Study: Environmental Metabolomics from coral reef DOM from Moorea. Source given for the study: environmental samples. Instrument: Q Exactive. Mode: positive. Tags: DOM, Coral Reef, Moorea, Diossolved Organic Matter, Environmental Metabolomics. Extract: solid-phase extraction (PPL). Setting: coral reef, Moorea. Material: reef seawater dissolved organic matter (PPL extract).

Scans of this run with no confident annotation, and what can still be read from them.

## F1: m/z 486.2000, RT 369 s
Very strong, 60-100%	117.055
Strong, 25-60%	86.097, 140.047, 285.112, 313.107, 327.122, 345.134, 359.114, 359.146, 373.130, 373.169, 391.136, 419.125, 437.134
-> The ion is C22H32NO11+. A better scan would help confirm this.
Fragment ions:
373.130 C20H21O7+
359.114 C19H19O7+
345.134 C19H21O6+
327.122 C19H19O5+
140.047 C7H8O3+•
117.055 C5H9O3+

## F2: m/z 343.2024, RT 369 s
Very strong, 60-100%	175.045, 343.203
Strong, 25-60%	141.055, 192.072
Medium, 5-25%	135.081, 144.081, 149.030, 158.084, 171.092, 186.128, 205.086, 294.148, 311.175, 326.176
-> Best ion formula, uncertain: C20H27N2O3+. A better scan would help confirm this.

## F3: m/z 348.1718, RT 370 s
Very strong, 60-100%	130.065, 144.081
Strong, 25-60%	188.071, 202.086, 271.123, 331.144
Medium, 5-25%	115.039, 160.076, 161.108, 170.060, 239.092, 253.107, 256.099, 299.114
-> C21H22N3O2+; most likely C21H21N3O2 as [M+H]+. No structure assigned. A better scan would help confirm this.
Possible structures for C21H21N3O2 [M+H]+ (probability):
25% O=C(O)C(Cc1c[nH]c2ccccc12)NCCc1c[nH]c2ccccc12
75% not listed
Fragment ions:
331.144 C21H19N2O2+ loss of NH3
271.123 C19H15N2+ loss of C2H7NO2
256.099 C18H12N2+•
202.086 C12H12NO2+
188.071 C11H10NO2+
170.060 C11H8NO+
161.108 C10H13N2+
160.076 C10H10NO+
144.081 C10H10N+
130.065 C9H8N+

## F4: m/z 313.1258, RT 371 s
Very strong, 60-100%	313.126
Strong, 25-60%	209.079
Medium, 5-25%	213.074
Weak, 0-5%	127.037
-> Tentatively COC(=O)CC(C)OC(=O)CC(C)OC(=O)CC(C)O (C13H22O7, [M+Na]+).
Possible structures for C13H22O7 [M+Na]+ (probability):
61% COC(=O)CC(C)OC(=O)CC(C)OC(=O)CC(C)O
39% not listed
Fragment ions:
313.126 precursor
213.074 C8H14NaO5+
209.079 C9H14NaO4+
127.037 C4H8NaO3+

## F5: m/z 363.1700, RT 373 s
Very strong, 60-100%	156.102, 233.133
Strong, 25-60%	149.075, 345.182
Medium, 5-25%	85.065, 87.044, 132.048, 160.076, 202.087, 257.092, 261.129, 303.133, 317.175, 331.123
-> Small ions: 156.102 C8H14NO2+, 87.044 C4H7O2+, 85.065 C5H9O+. Formula: undetermined. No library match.

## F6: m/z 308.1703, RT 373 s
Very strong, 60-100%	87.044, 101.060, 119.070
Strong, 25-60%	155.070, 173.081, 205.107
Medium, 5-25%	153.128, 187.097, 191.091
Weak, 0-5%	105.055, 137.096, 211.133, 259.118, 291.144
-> Tentatively COC(=O)CC(C)OC(=O)CC(C)OC(=O)CC(C)O (C13H22O7, [M+NH4]+). Class: Carboxylic acids and derivatives.
Possible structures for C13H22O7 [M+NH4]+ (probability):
51% COC(=O)CC(C)OC(=O)CC(C)OC(=O)CC(C)O
49% not listed
Fragment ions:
259.118 C12H19O6+ loss of CH7NO
205.107 C9H17O5+
191.091 C8H15O5+
187.097 C9H15O4+
173.081 C8H13O4+
155.070 C8H11O3+
153.128 C10H17O+
119.070 C5H11O3+
105.055 C4H9O3+
101.060 C5H9O2+
87.044 C4H7O2+

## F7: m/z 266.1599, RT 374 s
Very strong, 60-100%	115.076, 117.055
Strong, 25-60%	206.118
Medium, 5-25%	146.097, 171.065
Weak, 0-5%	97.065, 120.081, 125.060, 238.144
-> C11H24NO6+; most likely C11H20O6 as [M+NH4]+. No structure assigned. A better scan would help confirm this.
Fragment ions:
171.065 C8H11O4+ loss of C3H13NO2
117.055 C5H9O3+
115.076 C6H11O2+
97.065 C6H9O+

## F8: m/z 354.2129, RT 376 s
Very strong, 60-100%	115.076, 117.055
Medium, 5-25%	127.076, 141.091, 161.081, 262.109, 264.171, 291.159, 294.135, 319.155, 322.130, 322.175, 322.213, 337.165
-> C15H32NO8+; most likely C15H28O8 as [M+NH4]+. No structure assigned.
Fragment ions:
161.081 C7H13O4+
141.091 C8H13O2+
127.076 C7H11O2+
117.055 C5H9O3+
115.076 C6H11O2+

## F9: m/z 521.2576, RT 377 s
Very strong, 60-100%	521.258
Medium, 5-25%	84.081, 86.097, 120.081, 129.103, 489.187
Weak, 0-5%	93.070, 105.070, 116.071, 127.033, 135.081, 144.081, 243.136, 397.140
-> Small ions: 144.081 C10H10N+, 135.081 C9H11O+, 129.103 C6H13N2O+, 120.081 C8H10N+, 116.071 C5H10NO2+, 105.070 C8H9+, 93.070 C7H9+, 86.097 C5H12N+, 84.081 C5H10N+. Formula: undetermined. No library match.

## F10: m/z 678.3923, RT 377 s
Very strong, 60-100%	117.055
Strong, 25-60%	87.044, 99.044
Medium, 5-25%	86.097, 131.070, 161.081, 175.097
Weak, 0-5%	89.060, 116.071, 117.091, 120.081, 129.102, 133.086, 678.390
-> [M+NH4]+ of C29H56O16; a weak lead is COC(=O)CCOCCOCCOCCOCCOCCOCCOCCOCCOCCOCCOCCOCC(=O)OC or something close to it. Class: Carboxylic acids and derivatives.
Possible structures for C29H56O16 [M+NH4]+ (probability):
37% COC(=O)CCOCCOCCOCCOCCOCCOCCOCCOCCOCCOCCOCCOCC(=O)OC
25% COC(=O)CCOCCOCCOCCOCCOCCOCCOCCOCCOCCOCCOCCOCCC(=O)O
7% CC(=O)OCCOCCOCCOCCOCCOCCOCCOCCOCCOCCOCCOCCOCCC(=O)O
4% COC(=O)COCCOCCOCCOCCOCCOCCOCCOCCOCCOCCOCCOCCOC(C)=O
27% not listed
Fragment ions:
678.390 precursor
175.097 C8H15O4+
161.081 C7H13O4+
131.070 C6H11O3+
117.055 C5H9O3+
99.044 C5H7O2+
89.060 C4H9O2+
87.044 C4H7O2+

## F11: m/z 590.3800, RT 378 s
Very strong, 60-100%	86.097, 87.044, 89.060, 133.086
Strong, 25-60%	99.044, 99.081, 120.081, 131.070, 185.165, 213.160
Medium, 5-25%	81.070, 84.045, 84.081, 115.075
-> Tentative formulas, best first: C32H52N3O7+ 0.75. Under C32H52N3O7+: fragments: 213.160 C11H21N2O2+, 185.165 C10H21N2O+, 131.070 C6H11O3+, 120.081 C8H10N+, 115.075 C6H11O2+, 99.081 C6H11O+, 99.044 C5H7O2+, 87.044 C4H7O2+, 86.097 C5H12N+, 84.081 C5H10N+, 84.045 C4H6NO+, 81.070 C6H9+. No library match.

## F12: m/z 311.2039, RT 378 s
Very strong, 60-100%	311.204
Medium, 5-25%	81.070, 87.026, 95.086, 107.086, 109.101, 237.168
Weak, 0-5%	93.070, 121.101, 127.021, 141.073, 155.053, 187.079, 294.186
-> Small ions: 121.101 C9H13+, 109.101 C8H13+, 107.086 C8H11+, 95.086 C7H11+, 93.070 C7H9+, 81.070 C6H9+. Tentative formulas, best first: C18H31O2S+ 0.46. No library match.

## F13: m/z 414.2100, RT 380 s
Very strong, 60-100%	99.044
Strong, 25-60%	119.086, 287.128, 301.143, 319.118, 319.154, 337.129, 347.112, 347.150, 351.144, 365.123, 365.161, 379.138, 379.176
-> Small ions: 119.086 C9H11+, 99.044 C5H7O2+. Formula: undetermined. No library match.

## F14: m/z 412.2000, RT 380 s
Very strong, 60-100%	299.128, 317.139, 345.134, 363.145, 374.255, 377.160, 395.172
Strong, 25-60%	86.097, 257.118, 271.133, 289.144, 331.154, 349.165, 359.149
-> Small ions: 86.097 C5H12N+. Formula: undetermined. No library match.

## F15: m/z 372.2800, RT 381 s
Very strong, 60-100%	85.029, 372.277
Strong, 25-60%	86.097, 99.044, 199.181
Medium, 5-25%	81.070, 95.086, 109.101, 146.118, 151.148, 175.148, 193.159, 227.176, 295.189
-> Small ions: 151.148 C11H19+, 146.118 C7H16NO2+, 109.101 C8H13+, 99.044 C5H7O2+, 95.086 C7H11+, 86.097 C5H12N+, 85.029 C4H5O2+, 81.070 C6H9+. Formula: undetermined. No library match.

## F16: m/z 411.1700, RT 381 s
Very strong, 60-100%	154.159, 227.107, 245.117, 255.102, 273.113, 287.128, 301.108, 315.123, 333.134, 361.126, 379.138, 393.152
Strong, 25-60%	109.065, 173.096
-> Reads as calcium adduct ion (CaC16H34NO6Cl+).

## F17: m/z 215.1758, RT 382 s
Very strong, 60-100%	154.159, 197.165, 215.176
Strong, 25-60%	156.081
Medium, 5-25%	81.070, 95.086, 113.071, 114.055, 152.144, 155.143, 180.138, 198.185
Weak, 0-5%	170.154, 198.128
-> C11H23N2O2+; most likely C11H22N2O2 as [M+H]+. No structure assigned.
Fragment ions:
215.176 precursor
197.165 C11H21N2O+ loss of H2O
180.138 C11H18NO+ loss of H2O + NH3
170.154 C10H20NO+ loss of CH3NO
155.143 C10H19O+ loss of CH4N2O
154.159 C10H20N+ loss of CH3NO2
152.144 C10H18N+ loss of CH5NO2
114.055 C5H8NO2+
113.071 C5H9N2O+
95.086 C7H11+
81.070 C6H9+

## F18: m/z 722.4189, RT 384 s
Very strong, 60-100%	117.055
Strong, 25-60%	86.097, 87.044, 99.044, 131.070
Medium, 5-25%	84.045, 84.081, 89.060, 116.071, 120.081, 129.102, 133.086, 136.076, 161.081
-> Best ion formula, uncertain: C31H64NO17+. Class: Carboxylic acids and derivatives.
Fragment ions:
161.081 C7H13O4+
133.086 C6H13O3+
131.070 C6H11O3+
117.055 C5H9O3+
99.044 C5H7O2+
89.060 C4H9O2+
87.044 C4H7O2+

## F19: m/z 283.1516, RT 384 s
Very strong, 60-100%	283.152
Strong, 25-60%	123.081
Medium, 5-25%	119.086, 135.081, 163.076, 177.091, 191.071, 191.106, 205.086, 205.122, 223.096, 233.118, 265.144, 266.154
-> C13H24NaO5+; most likely C13H24O5 as [M+Na]+. No structure assigned. Another ion of the same compound would help confirm this.
Fragment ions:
283.152 precursor
205.122 C13H17O2+ loss of H7NaO3
191.106 C12H15O2+ loss of CH9NaO3
177.091 C11H13O2+
163.076 C10H11O2+
135.081 C9H11O+
123.081 C8H11O+
119.086 C9H11+

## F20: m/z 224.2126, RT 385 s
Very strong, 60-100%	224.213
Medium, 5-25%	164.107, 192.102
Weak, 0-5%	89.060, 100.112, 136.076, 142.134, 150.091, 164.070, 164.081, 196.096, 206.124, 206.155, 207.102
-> Small ions: 142.134 C7H16N3+, 100.112 C6H14N+. Formula: undetermined. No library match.

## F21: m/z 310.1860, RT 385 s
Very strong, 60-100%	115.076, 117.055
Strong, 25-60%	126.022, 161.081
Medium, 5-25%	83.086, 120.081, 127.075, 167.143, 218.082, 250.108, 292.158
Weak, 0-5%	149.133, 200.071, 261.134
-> Best ion formula, uncertain: C13H28NO7+.
Fragment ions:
167.143 C11H19O+
161.081 C7H13O4+
127.075 C7H11O2+
117.055 C5H9O3+
115.076 C6H11O2+
83.086 C6H11+

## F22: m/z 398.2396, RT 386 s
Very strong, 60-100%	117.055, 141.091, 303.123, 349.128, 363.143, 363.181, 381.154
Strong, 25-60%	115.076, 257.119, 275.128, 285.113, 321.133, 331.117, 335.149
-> C17H36NO9+; most likely C17H32O9 as [M+NH4]+. No structure assigned. Much of the strong signal is not assigned to this ion.

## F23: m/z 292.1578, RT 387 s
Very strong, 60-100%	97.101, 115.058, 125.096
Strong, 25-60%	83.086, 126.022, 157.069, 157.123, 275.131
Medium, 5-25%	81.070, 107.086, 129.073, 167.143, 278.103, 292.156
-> Best ion formula, uncertain: C13H26NO4S+. A better scan would help confirm this.
Possible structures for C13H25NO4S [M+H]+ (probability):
10% CCCCCCCC(CC(=O)O)SCC(N)C(=O)O (in silico)
90% not listed
Fragment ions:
292.156 precursor
275.131 C13H23O4S+ loss of NH3
167.143 C11H19O+
157.123 C9H17O2+
157.069 C8H13OS+
129.073 C7H13S+
126.022 C2H8NO3S+
125.096 C8H13O+
115.058 C6H11S+
107.086 C8H11+
97.101 C7H13+
83.086 C6H11+
81.070 C6H9+

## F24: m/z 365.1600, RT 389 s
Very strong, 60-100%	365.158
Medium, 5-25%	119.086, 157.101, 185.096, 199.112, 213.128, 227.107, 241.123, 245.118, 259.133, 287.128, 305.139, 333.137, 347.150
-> C19H25O7+; most likely C19H24O7 as [M+H]+. No structure assigned.
Fragment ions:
365.158 precursor
347.150 C19H23O6+ loss of H2O
305.139 C17H21O5+ loss of C2H4O2
287.128 C17H19O4+ loss of C2H6O3
259.133 C16H19O3+
245.118 C15H17O3+
241.123 C16H17O2+
227.107 C15H15O2+
213.128 C15H17O+
199.112 C14H15O+
185.096 C13H13O+
157.101 C12H13+
119.086 C9H11+

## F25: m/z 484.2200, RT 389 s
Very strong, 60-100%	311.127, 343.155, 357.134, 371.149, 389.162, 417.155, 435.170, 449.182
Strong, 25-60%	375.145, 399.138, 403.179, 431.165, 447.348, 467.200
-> The ion is C23H34NO10+.
Fragment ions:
449.182 C23H29O9+ loss of H2O + NH3
417.155 C22H25O8+ loss of CH9NO2
375.145 C20H23O7+
371.149 C21H23O6+
357.134 C20H21O6+
343.155 C20H23O5+

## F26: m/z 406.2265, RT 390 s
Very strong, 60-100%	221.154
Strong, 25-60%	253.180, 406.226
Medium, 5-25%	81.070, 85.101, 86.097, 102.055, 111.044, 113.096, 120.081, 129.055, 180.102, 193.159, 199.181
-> C19H36NO6S+; most likely C19H35NO6S as [M+H]+. No structure assigned.
Fragment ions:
406.226 precursor
253.180 C15H25O3+
221.154 C14H21O2+
193.159 C13H21O+
180.102 C10H14NO2+
129.055 C6H9O3+
120.081 C8H10N+
113.096 C7H13O+
111.044 C6H7O2+
102.055 C4H8NO2+
86.097 C5H12N+
85.101 C6H13+
81.070 C6H9+

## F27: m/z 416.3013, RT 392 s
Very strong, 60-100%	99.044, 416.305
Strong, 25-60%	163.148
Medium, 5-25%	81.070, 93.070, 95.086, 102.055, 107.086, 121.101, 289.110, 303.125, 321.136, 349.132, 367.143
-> Small ions: 163.148 C12H19+, 121.101 C9H13+, 107.086 C8H11+, 102.055 C4H8NO2+, 99.044 C5H7O2+, 95.086 C7H11+, 93.070 C7H9+, 81.070 C6H9+. Tentative formulas, best first: C22H42NO6+ 0.48. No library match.

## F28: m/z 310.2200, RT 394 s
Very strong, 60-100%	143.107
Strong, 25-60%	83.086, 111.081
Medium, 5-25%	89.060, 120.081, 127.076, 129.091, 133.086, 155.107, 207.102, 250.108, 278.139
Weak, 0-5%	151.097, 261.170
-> Small ions: 120.081 C8H10N+, 111.081 C7H11O+, 89.060 C4H9O2+, 83.086 C6H11+. Formula: undetermined. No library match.

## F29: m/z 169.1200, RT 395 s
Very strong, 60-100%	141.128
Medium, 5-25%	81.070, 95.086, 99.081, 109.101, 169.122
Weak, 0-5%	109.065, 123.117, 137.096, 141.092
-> C10H17O2+; most likely C10H16O2 as [M+H]+. No structure assigned.
Fragment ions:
169.122 precursor
141.128 C9H17O+ loss of CO
123.117 C9H15+ loss of CH2O2
109.101 C8H13+ loss of C2H4O2
99.081 C6H11O+ loss of C4H6O
95.086 C7H11+ loss of C3H6O2
81.070 C6H9+ loss of C4H8O2
